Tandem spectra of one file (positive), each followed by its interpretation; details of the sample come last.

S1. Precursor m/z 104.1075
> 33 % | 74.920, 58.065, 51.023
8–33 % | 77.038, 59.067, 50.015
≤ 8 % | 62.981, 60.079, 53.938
Composition C5H14NO+; not identified further. Eluted at 229 s.

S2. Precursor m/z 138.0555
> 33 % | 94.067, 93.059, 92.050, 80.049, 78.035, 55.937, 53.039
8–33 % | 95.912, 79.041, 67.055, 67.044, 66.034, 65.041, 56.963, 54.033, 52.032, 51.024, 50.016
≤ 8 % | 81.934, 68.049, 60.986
Composition C7H8NO2+; not identified further. Eluted at 183 s.

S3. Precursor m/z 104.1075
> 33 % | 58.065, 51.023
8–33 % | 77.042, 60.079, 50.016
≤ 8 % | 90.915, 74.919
Composition C5H14NO+; not identified further. A better scan would help confirm this. Eluted at 227 s.

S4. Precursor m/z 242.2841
> 33 % | 71.085 [C5H11+ (C11H25N lost)], 57.070 [C4H9+ (C12H27N lost)]
8–33 % | 144.093, 119.071, 111.096, 93.065
≤ 8 % | 202.100, 141.067, 133.100, 122.027, 91.051
Composition C16H36N+; not identified further. A better scan would help confirm this. (p = 0.98). Eluted at 199 s.

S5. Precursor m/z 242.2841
> 33 % | 57.069 [C4H9+ (C12H27N lost)]
8–33 % | 141.053, 128.139, 84.078, 67.051, 58.070
≤ 8 % | 172.114, 165.070, 135.063, 132.078, 55.053
Composition C16H36N+; not identified further. Class: Organonitrogen compounds. A better scan would help confirm this. (p = 0.98). Eluted at 196 s.

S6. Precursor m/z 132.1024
> 33 % | 58.065 [C3H8N+ (C3H6O2 lost)]
8–33 % | 77.037, 59.071
≤ 8 % | 119.922, 90.905, 73.026, 51.021
Composition C6H14NO2+; not identified further. A better scan would help confirm this. (p = 0.95). Eluted at 220 s.
Structure candidates, most likely first: Alanine betaine, CC(C(=O)[O-])[N+](C)(C)C as [M+H]+, p=26%; (2-methoxy-2-oxoethyl)-trimethylazanium, COC(=O)C[N+](C)(C)C as [M]+, p=5%; Beta-alanine betaine, C[N+](C)(C)CCC(=O)[O-] as [M+H]+, p=4%; (3-hydroxy-2-oxopropyl)-trimethylazanium, C[N+](C)(C)CC(=O)CO as [M]+, p=3%; none of these, p=62%

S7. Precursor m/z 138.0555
> 33 % | 92.051 [C6H6N+ (CH2O2 lost)], 80.048 [C5H6N+ (C2H2O2 lost)], 79.043, 78.033 [C5H4N+ (C2H4O2 lost)], 65.038 [C5H5+ (C2H3NO2 lost)], 55.935, 53.039 [C4H5+ (C3H3NO2 lost)], 52.031, 51.023 [C4H3+ (C3H5NO2 lost)]
8–33 % | 93.057, 81.938, 81.044, 67.054 [C5H7+ (C2HNO2 lost)], 66.046, 59.954, 56.964, 52.021
≤ 8 % | 106.919, 95.070, 94.068, 80.976, 67.043
Composition C7H8NO2+; not identified further. Class: Pyridines and derivatives. (p = 1.00). Eluted at 190 s.

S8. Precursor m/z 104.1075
> 33 % | 58.065 [C3H8N+ dimethyliminium]
8–33 % | 75.929, 74.920, 61.002, 51.024, 50.014
≤ 8 % | 77.036, 63.024, 60.081 [C3H10N+ protonated trimethylamine], 52.026
[M]+ of C5H14NO, probably Choline, C[N+](C)(C)CCO. A better scan would help confirm this. (p = 0.76). Eluted at 192 s.
Structure candidates for C5H14NO [M]+, most likely first: Choline, C[N+](C)(C)CCO, p=76%; none of these, p=24%

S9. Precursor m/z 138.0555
> 33 % | 94.065 [C6H8N+ (CO2 lost)], 92.050 [C6H6N+ (CH2O2 lost)], 78.036, 65.039 [C5H5+ (C2H3NO2 lost)], 55.934, 53.039 [C4H5+ (C3H3NO2 lost)], 51.021 [C4H3+ (C3H5NO2 lost)]
8–33 % | 94.044, 93.058, 91.050, 81.937, 80.051, 79.044, 71.074, 67.044, 66.033 [C4H4N+ (C3H4O2 lost)], 52.947, 52.031
≤ 8 % | 68.979, 66.045, 64.031, 53.000
Composition C7H8NO2+; not identified further. Class: Pyridines and derivatives. (p = 1.00). Eluted at 188 s.

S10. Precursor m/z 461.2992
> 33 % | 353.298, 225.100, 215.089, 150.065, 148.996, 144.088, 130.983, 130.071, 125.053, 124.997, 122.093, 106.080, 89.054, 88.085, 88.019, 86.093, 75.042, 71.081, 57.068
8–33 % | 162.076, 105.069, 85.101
Composition C22H47NaO6P+; not identified further. Another ion of the same compound would help confirm this. Much of the strong signal is not assigned to this ion. Eluted at 221 s.

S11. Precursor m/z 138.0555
> 33 % | 94.064 [C6H8N+ (CO2 lost)], 79.042, 66.036, 65.038 [C5H5+ (C2H3NO2 lost)], 55.933
8–33 % | 120.076, 93.059, 92.052, 80.048, 78.033 [C5H4N+ (C2H4O2 lost)], 60.987, 59.956, 58.956, 52.031
≤ 8 % | 90.914, 60.955, 51.025
Composition C7H8NO2+; not identified further. Class: Pyridines and derivatives. A better scan would help confirm this. (p = 0.98). Eluted at 184 s.

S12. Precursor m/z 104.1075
> 33 % | 58.065 [C3H8N+ (C2H6O lost)]
8–33 % | 91.920, 74.920, 60.079, 59.071, 51.022
≤ 8 % | 87.924, 67.040, 56.046, 50.016
Composition C5H14NO+; not identified further. Class: Organonitrogen compounds. A better scan would help confirm this. (p = 0.98). Eluted at 228 s.

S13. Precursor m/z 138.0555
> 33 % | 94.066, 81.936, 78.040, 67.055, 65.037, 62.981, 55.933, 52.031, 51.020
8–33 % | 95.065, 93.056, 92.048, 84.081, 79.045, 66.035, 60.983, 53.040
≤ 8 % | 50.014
Composition C7H8NO2+; not identified further. Much of the strong signal is not assigned to this ion. Eluted at 176 s.

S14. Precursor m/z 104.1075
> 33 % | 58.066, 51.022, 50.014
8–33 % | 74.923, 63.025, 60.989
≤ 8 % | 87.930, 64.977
Composition C5H14NO+; not identified further. A better scan would help confirm this. Eluted at 193 s.

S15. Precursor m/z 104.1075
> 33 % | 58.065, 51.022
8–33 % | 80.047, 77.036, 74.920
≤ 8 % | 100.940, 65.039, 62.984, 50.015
Composition C5H14NO+; not identified further. A better scan would help confirm this. Eluted at 189 s.

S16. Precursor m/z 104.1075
> 33 % | 58.065 [C3H8N+ dimethyliminium], 51.022
8–33 % | 78.031, 77.040, 74.920, 56.049 [C3H6N+ (C2H8O lost)], 53.039 [C4H5+ (CH9NO lost)]
≤ 8 % | 91.920, 90.914, 79.050, 75.021, 65.037, 60.081 [C3H10N+ protonated trimethylamine], 59.071, 57.985, 52.025, 50.015
[M]+ of C5H14NO, probably Choline, C[N+](C)(C)CCO. A better scan would help confirm this. (p = 0.75). Eluted at 179 s.
Structure candidates for C5H14NO [M]+, most likely first: Choline, C[N+](C)(C)CCO, p=75%; none of these, p=25%

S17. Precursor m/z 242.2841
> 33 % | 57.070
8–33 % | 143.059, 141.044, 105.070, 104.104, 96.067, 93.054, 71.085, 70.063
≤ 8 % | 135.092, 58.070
Composition C16H36N+; not identified further. Eluted at 196 s.

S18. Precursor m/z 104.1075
> 33 % | 58.066 [C3H8N+ dimethyliminium]
8–33 % | 91.921, 87.927, 77.039, 65.039, 59.068, 56.051, 51.023
≤ 8 % | 88.938, 74.923, 74.017, 60.080 [C3H10N+ protonated trimethylamine]
[M]+ of C5H14NO, probably Choline, C[N+](C)(C)CCO. A better scan would help confirm this. (p = 0.77). Eluted at 204 s.
Structure candidates for C5H14NO [M]+, most likely first: Choline, C[N+](C)(C)CCO, p=77%; none of these, p=23%

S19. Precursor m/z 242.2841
> 33 % | 85.100 [C6H13+ (C10H23N lost)], 57.071 [C4H9+ (C12H27N lost)]
8–33 % | 227.136, 165.072, 112.092, 85.033, 71.084
≤ 8 % | 106.068, 91.054
Composition C16H36N+; not identified further. A better scan would help confirm this. (p = 0.98). Eluted at 207 s.

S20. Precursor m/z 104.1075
> 33 % | 58.064 [C3H8N+ (C2H6O lost)], 51.022
8–33 % | 74.922, 60.079 [C3H10N+ (C2H4O lost)]
≤ 8 % | 101.939, 91.920, 87.930, 77.037, 52.030
Composition C5H14NO+; not identified further. Class: Organonitrogen compounds. A better scan would help confirm this. (p = 0.98). Eluted at 230 s.

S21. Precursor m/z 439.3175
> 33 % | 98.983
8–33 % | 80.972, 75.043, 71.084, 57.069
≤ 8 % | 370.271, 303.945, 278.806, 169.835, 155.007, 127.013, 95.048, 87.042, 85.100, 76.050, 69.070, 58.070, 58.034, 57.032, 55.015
Fragments with one fitting formula: 85.100 C6H13+, 75.043 C3H7O2+, 57.069 C4H9+. Eluted at 222 s.

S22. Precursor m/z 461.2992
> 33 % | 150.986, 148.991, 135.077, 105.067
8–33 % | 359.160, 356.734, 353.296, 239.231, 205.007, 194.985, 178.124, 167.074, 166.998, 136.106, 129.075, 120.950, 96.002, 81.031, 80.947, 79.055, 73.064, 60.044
Composition C22H47NaO6P+; not identified further. Another ion of the same compound would help confirm this. Much of the strong signal is not assigned to this ion. Eluted at 217 s.

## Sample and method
Study organism: Marine sponges, algae and tunicates
Study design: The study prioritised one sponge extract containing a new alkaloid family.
Extract: n-BuOH partition of EtOH extract
Material: marine sponge n-BuOH extract
Method: UPLC-QTOF MS/MS, Agilent 6545
Title: Marine Specimens Lab
Accession: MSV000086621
